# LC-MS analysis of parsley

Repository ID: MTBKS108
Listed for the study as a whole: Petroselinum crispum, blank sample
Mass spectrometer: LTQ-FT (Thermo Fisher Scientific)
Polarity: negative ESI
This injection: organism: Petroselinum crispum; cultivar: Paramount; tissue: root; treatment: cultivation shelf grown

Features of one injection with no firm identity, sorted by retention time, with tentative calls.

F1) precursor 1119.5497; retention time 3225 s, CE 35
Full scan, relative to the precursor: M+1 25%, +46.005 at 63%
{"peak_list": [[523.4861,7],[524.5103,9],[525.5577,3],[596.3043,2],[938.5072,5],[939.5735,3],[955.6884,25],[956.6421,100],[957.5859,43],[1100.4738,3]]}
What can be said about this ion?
Best ion formula, uncertain: C54H85O24-. What was isolated is the M+2 isotope of that ion.

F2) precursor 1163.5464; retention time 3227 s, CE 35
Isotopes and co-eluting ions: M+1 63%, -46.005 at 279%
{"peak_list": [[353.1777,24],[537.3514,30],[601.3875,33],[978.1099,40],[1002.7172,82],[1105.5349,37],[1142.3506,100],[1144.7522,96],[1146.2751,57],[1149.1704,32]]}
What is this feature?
Best ion formula, uncertain: C55H87O26-. Another ion of the same compound would help confirm this. Much of the strong signal is not assigned to this ion.

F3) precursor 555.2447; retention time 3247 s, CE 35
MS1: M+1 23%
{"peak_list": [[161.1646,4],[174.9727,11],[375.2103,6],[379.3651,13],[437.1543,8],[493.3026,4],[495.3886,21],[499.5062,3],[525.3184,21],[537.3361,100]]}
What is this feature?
Best ion formula, uncertain: C27H39O12-. A better scan would help confirm this. Much of the strong signal is not assigned to this ion.

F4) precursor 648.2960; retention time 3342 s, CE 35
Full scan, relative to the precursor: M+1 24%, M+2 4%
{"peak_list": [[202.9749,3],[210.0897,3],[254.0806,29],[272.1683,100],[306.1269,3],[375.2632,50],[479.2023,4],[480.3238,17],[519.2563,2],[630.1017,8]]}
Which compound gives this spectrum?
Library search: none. Formula candidates: C32H46N3O9S- 0.22.

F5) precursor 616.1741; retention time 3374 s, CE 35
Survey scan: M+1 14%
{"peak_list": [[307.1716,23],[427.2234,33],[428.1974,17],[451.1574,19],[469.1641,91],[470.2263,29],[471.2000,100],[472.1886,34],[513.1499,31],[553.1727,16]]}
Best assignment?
Best ion formula, uncertain: C30H31O14-. What was isolated is the M+1 isotope of that ion.

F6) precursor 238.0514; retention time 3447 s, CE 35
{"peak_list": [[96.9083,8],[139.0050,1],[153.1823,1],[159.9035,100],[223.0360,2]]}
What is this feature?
Likely inorganic or metal-containing ion. (p = 0.65) The spectrum may be mixed.

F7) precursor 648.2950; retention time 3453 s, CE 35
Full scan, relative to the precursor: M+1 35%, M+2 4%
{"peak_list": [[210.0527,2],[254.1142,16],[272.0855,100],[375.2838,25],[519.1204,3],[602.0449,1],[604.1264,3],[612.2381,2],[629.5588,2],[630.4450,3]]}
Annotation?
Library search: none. Formula candidates: C32H46N3O9S- 0.20.

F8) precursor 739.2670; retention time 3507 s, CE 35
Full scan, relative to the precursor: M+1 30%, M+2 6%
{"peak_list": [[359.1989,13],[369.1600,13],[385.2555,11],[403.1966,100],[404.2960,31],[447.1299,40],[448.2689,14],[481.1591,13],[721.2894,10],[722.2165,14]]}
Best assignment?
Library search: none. No formula scored well.

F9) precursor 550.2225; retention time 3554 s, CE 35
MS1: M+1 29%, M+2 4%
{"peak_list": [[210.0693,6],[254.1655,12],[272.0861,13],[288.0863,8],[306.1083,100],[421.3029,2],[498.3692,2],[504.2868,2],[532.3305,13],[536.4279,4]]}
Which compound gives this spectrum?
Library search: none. Formula candidates: C26H36N3O8S- 0.11; C22H36N3O13- 0.10.

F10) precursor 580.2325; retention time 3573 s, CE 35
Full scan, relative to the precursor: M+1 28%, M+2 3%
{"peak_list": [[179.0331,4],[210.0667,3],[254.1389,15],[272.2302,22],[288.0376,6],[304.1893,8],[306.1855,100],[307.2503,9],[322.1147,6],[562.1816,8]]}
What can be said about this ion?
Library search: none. Formula candidates: C27H38N3O9S- 0.15.

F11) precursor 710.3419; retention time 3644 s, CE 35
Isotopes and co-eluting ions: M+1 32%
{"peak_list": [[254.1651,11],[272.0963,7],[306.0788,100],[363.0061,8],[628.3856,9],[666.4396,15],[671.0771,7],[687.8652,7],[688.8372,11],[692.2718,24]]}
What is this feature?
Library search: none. No formula scored well.

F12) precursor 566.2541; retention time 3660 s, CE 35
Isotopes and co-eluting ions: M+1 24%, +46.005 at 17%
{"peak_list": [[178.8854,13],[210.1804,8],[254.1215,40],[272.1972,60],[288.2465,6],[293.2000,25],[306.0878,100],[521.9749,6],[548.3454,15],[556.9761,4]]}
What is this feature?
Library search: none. Formula candidates: C27H40N3O8S- 0.16.

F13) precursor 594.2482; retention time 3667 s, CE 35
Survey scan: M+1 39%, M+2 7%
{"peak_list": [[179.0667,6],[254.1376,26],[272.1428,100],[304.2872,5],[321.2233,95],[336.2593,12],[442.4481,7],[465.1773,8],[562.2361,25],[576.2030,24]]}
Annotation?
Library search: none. Formula candidates: C28H40N3O9S- 0.18.

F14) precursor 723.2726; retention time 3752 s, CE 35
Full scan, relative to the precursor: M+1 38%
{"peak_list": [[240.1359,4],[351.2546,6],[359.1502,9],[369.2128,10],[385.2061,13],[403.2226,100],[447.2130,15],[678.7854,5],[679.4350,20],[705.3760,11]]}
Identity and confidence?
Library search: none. Formula candidates: C32H43N4O15- 0.11.

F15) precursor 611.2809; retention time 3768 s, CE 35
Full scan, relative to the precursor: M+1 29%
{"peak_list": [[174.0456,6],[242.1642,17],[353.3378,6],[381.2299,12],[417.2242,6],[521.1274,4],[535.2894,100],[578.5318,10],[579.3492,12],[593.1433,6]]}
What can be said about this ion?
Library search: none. Formula candidates: C29H43N2O12- 0.15.

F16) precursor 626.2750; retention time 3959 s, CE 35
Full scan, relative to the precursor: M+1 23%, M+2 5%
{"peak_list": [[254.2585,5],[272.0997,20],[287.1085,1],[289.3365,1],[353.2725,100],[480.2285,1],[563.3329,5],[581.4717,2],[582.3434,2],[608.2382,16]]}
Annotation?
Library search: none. Formula candidates: C30H45NO11P- 0.20.

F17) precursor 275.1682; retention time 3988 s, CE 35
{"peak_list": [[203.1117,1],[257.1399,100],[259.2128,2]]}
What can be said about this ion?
Best ion formula, uncertain: C14H27O3S-. A better scan would help confirm this. Much of the strong signal is not assigned to this ion.

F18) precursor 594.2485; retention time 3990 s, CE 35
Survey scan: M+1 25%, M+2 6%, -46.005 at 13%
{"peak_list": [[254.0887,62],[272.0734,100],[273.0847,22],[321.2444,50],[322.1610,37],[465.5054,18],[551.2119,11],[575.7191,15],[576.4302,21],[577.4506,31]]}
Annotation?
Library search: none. Formula candidates: C28H40N3O9S- 0.16.

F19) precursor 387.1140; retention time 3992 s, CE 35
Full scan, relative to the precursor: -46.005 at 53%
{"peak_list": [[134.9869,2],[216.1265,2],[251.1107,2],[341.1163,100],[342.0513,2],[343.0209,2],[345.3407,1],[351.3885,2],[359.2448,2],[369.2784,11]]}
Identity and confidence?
Best ion formula, uncertain: C13H23O13-. Much of the strong signal is not assigned to this ion.

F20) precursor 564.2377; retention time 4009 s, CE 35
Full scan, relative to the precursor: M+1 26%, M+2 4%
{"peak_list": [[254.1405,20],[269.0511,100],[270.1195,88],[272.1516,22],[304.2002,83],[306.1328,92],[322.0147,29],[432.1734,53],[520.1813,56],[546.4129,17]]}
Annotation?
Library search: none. Formula candidates: C27H38N3O8S- 0.12.

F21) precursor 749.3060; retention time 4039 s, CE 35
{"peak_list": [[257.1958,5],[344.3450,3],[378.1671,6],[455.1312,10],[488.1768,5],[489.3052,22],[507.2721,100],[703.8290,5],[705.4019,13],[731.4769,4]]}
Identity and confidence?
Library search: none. Formula candidates: C36H50N2O13P- 0.10. The spectrum may be mixed.

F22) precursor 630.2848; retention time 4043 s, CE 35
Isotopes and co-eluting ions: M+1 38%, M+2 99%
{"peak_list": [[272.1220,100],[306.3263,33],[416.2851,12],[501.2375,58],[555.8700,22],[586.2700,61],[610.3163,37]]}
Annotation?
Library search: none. Formula candidates: C33H45NO9P- 0.22; C32H44N3O8S- 0.11.

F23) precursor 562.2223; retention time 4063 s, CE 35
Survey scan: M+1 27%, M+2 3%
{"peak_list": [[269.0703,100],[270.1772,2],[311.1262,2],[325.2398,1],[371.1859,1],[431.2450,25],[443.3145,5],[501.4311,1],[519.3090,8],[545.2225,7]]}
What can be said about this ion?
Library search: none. Formula candidates: C27H36N3O8S- 0.38.

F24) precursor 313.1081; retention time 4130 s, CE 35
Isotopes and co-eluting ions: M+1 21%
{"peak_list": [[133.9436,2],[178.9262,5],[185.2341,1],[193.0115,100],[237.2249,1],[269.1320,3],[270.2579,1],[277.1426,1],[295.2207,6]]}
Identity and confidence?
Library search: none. Formula candidates: C19H18FOS- 0.22.

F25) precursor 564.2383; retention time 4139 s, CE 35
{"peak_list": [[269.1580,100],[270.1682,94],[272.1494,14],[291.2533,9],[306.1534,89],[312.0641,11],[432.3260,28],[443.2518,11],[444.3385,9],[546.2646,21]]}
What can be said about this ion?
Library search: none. Formula candidates: C27H38N3O8S- 0.26. The spectrum may be mixed.

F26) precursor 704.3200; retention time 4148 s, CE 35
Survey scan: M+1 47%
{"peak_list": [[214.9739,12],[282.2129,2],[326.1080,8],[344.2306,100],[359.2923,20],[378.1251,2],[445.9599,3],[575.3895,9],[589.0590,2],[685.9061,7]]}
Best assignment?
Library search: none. Formula candidates: C39H50N3O5S2- 0.27.

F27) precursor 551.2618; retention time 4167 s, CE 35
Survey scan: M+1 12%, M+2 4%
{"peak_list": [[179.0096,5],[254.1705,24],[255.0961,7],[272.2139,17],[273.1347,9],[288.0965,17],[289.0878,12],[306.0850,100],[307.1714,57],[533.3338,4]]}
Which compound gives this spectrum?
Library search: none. Formula candidates: C28H43N2O5S2- 0.30.

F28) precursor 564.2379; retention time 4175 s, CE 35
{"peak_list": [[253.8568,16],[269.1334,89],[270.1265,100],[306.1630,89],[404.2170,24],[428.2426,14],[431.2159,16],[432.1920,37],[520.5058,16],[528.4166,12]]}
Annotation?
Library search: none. Formula candidates: C28H39NO9P- 0.45. The spectrum may be mixed.

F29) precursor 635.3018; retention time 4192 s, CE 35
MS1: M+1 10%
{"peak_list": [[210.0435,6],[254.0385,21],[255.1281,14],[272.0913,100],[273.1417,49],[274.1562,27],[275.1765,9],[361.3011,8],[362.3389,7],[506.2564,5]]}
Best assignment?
Best ion formula, uncertain: C31H48NaO12-. Another ion of the same compound would help confirm this. (p = 0.55).
Peaks:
  272.0913 C12H16O7-•

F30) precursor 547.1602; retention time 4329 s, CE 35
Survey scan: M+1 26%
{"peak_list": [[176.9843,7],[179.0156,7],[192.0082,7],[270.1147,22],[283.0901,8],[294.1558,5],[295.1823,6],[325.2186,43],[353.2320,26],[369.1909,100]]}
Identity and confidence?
Best ion formula, uncertain: C30H27O10-. A better scan would help confirm this. Much of the strong signal is not assigned to this ion.
